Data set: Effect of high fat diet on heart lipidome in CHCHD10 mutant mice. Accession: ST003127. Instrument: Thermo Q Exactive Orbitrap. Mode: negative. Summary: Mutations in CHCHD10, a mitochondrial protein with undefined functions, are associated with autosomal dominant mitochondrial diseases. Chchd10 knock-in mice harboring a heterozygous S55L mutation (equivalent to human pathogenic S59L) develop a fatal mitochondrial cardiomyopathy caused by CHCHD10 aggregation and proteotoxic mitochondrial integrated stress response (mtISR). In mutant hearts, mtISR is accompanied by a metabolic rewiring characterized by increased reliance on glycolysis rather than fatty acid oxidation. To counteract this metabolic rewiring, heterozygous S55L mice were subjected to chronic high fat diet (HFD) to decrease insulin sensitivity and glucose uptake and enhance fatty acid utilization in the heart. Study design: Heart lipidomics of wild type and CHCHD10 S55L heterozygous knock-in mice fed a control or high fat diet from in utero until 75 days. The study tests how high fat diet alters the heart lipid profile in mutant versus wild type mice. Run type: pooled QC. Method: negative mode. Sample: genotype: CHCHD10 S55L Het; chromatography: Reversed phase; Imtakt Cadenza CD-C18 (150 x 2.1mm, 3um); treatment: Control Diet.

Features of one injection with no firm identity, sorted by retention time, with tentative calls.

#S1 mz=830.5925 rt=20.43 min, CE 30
770.6027 170
325.3121 167
283.2644 324 C18H35O2-
281.2496 151
279.2328 999 C18H31O2-
168.0432 212 C4H11NO4P-
152.9959 88 C3H6O5P-
78.9590 228 O3P-
What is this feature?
C45H85NO10P-; most likely C44H84NO8P as [M+HCOO]-. No structure assigned. Likely class: Glycerophospholipids. Confidence 0.77.

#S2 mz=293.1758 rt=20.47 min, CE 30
293.1770 185 precursor
249.1856 87 C16H25O2- loss of CO2
236.1053 947 C13H16O4-•
221.1547 999 C14H21O2- loss of C3H4O2
220.1467 461 C14H20O2-•
193.1596 226 C13H21O-
192.1157 82
Which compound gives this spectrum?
Likely CC(C)(C)C1=CC(O)(CCC(=O)O)C=C(C(C)(C)C)C1=O or a close isomer (C17H26O4, [M-H]-). Likely class: Prenol lipids. Confidence 0.82.
Chance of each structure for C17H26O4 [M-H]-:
CC(C)(C)C1=CC(O)(CCC(=O)O)C=C(C(C)(C)C)C1=O: 0.46
something else: 0.54

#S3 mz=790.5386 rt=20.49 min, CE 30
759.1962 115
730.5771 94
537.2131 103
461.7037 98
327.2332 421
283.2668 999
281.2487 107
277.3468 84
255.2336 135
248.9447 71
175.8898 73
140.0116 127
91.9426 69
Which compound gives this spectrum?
The ion is C45H77NO8P-.

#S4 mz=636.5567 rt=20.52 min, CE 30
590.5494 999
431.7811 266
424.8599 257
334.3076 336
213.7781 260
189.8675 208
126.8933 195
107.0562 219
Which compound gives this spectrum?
Tentative composition C39H74NO5-. Much of the strong signal is not assigned to this ion.

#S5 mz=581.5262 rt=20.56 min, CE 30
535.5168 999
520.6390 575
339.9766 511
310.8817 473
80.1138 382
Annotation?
Tentative composition C35H69N2O4-. Much of the strong signal is not assigned to this ion.

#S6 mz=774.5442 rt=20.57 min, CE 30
509.2805 116
464.3139 183 C23H47NO6P-
462.1802 149 C24H31O7P-•
409.3047 132
327.2338 999 C22H31O2-
291.7930 127
283.2433 177 C21H31-
214.9766 101
138.1271 117
105.0798 116
78.9590 132 O3P-
Annotation?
Tentatively the lipid PE O-40:7 (C45H78NO7P, [M-H]-). Confidence 0.51.

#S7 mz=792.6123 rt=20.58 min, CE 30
732.5929 251 C41H83NO7P- loss of C2H4O2
494.3583 94
329.2489 461 C22H33O2-
285.2586 124 C21H33-
284.2673 42
283.2641 578 C18H35O2-
255.2328 999 C16H31O2-
78.9589 43 O3P-
Identity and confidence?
Tentatively the lipid PC O-34:0 (C42H86NO7P, [M+HCOO]-). Confidence 0.54. The spectrum may be mixed.

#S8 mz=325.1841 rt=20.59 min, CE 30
325.1841 999 precursor
183.0111 75 C8H7O3S-
164.0609 9
157.0290 12
129.9099 9
Annotation?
C18H29O3S-; most likely C18H30O3S as [M-H]-. No structure assigned. Likely class: Benzene and substituted derivatives. Confidence 0.73.
Chance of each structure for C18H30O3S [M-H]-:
Dodecylbenzenesulfonic acid, CCCCCCCCCCCCc1ccc(S(=O)(=O)O)cc1: 0.30
4-dodecan-3-ylbenzenesulfonic acid, CCCCCCCCCC(CC)c1ccc(S(=O)(=O)O)cc1: 0.08
2-dodecylbenzenesulfonic acid, CCCCCCCCCCCCc1ccccc1S(=O)(=O)O: 0.04
something else: 0.58
